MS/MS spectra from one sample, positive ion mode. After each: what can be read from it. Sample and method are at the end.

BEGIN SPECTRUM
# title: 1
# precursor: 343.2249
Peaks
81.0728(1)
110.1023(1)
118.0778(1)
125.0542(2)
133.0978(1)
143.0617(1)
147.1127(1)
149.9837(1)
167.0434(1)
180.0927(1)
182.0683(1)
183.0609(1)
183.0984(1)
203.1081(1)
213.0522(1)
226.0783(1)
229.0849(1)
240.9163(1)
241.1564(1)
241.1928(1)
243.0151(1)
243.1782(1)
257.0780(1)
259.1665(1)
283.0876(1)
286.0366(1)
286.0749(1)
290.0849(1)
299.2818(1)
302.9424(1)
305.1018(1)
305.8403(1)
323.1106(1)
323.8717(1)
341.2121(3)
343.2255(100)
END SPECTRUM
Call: Tentative composition C20H32NaO3+. This scan alone may not settle the call. tR 559 s.

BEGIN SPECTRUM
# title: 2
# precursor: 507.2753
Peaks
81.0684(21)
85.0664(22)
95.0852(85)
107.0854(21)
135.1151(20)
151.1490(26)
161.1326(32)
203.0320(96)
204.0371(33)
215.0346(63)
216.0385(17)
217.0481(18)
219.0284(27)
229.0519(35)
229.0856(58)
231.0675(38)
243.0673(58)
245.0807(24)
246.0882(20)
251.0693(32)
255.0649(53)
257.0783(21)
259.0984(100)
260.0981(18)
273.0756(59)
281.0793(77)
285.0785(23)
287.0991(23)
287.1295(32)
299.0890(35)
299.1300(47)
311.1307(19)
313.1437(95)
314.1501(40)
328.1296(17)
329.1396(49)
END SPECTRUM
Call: By mass alone: 161.1326 C12H17+, 107.0854 C8H11+, 95.0852 C7H11+. tR 559 s.

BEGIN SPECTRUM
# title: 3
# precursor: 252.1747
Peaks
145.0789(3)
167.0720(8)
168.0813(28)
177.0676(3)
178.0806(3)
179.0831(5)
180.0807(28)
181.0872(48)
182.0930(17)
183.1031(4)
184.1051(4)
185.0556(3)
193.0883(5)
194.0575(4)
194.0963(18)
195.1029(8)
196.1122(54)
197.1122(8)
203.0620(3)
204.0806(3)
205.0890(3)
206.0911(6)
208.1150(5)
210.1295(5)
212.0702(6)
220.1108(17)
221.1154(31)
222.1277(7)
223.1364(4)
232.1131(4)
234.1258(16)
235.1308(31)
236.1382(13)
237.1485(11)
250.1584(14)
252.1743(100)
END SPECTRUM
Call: Precursor loses C4H8 to 196.1122. C18H22N+; most likely C18H21N as [M+H]+. No structure assigned. tR 560 s.

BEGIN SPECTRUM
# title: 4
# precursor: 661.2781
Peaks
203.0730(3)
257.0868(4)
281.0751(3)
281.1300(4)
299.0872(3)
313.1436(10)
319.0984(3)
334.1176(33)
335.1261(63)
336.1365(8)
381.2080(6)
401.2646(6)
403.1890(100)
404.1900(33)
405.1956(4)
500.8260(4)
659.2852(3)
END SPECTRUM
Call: C39H42NaO8+; most likely C39H42O8 as [M+Na]+. No structure assigned. tR 562 s.

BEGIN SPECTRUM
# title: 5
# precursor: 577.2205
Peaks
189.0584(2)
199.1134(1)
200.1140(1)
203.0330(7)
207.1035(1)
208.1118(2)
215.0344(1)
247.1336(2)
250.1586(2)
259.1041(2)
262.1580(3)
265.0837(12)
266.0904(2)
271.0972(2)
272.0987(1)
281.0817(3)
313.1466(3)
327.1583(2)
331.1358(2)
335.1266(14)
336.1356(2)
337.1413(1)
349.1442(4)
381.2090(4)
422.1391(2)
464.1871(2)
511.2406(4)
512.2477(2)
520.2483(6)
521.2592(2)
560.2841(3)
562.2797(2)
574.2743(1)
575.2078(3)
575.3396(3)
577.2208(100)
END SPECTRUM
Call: Ion formula C34H34NaO7+; adduct and structure open. This scan alone may not settle the call. tR 563 s.

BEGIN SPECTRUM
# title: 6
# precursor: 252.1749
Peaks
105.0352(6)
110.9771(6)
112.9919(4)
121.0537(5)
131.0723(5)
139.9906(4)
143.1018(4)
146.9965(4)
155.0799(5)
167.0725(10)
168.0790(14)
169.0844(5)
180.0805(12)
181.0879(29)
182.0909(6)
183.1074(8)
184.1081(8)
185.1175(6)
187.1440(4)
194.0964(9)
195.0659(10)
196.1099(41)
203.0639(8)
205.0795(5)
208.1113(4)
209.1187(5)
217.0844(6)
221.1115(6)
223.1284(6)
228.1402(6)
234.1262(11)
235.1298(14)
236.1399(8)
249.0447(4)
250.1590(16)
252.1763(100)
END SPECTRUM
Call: No annotation. tR 565 s.

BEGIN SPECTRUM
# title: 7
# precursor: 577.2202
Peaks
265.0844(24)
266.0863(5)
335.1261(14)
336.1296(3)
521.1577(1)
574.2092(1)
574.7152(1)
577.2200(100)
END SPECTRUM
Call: C34H34NaO7+; most likely C34H34O7 as [M+Na]+. No structure assigned. tR 569 s.

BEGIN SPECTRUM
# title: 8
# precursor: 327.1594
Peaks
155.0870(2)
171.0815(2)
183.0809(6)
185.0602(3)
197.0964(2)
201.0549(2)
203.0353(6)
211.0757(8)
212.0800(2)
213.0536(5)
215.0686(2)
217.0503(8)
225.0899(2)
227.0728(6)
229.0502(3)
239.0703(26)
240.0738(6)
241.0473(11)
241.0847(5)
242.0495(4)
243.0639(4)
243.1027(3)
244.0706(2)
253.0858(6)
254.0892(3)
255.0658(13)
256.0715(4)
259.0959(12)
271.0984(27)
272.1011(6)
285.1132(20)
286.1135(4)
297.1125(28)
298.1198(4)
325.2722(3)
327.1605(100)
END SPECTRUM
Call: Precursor loses C3H6 to 285.1132, C5H8 to 259.0959. tR 572 s.

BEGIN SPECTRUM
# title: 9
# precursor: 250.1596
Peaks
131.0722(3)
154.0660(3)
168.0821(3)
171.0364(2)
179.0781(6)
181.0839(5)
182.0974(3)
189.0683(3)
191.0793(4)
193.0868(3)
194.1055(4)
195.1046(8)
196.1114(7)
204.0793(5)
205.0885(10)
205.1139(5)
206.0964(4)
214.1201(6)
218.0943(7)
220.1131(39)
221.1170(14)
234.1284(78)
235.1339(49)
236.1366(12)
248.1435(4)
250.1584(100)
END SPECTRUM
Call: Ion formula C18H20N+; adduct and structure open. This scan alone may not settle the call. tR 573 s.

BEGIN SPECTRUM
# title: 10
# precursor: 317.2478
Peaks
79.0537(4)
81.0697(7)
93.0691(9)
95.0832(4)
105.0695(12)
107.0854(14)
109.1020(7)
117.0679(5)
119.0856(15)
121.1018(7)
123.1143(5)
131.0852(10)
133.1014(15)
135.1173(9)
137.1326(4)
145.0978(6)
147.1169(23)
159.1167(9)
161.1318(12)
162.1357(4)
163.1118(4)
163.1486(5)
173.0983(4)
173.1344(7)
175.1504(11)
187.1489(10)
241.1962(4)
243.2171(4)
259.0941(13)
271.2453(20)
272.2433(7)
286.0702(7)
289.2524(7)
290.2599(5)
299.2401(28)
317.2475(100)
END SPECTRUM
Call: Precursor loses CO to 289.2524. Ion formula C21H33O2+; adduct and structure open. tR 577 s.

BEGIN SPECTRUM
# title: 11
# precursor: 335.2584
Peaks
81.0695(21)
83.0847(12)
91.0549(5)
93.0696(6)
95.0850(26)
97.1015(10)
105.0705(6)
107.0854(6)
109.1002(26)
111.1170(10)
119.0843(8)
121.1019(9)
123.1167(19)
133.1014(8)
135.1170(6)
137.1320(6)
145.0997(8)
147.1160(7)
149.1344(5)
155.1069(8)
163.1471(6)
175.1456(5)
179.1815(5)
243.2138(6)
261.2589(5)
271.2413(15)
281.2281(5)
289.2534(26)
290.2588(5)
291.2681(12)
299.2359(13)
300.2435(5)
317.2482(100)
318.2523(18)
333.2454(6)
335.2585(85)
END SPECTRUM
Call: Precursor loses H2O to 317.2482, 2 H2O to 299.2359, CH2O2 to 289.2534, CH2O2 + H2O to 271.2413. Ion formula C21H35O3+; adduct and structure open. tR 578 s.

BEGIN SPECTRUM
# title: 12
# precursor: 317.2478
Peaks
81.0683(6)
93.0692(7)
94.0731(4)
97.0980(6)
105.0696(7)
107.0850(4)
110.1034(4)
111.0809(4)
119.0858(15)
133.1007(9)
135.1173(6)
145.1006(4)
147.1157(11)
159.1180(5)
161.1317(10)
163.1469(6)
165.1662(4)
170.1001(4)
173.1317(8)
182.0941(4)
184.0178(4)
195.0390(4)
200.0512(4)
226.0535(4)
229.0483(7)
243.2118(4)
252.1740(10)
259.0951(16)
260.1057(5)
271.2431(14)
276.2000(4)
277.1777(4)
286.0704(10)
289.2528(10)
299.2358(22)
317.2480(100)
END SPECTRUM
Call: Precursor loses H2O to 299.2358, CO to 289.2528. Ion formula C21H33O2+; adduct and structure open. tR 578 s.

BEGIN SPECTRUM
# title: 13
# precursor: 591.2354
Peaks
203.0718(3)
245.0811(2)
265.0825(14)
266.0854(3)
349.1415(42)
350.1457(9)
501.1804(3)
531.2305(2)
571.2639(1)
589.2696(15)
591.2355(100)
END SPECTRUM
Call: Tentative composition C35H36NaO7+. tR 579 s.

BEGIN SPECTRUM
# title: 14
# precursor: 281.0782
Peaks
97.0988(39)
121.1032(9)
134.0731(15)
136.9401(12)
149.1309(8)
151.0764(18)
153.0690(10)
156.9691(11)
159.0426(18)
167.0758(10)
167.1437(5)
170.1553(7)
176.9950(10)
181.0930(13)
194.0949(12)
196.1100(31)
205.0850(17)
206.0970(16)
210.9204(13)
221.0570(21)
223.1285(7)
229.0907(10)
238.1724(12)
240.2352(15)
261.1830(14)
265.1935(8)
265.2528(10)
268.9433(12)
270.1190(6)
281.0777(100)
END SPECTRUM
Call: Precursor loses C2H4O2 to 221.0570. Tentative composition C15H14NaO4+. tR 580 s.

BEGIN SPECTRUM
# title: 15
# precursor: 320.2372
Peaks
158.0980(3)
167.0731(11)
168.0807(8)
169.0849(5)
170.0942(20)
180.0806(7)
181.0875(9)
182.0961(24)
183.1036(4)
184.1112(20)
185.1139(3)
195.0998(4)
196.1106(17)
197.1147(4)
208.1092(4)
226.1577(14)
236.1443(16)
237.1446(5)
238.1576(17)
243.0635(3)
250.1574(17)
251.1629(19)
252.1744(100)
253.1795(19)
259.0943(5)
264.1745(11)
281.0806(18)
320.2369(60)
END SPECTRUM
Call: Precursor loses C4H8 to 264.1745, C5H8 to 252.1744. C23H30N+; most likely C23H29N as [M+H]+. No structure assigned. tR 581 s.

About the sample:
Source: Citrus sinensis
MS platform: maXis 4G
Preparation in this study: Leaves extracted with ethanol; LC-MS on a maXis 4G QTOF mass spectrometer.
Extract: ethanol
Method: maXis 4G LC-MS
Material: leaf
Data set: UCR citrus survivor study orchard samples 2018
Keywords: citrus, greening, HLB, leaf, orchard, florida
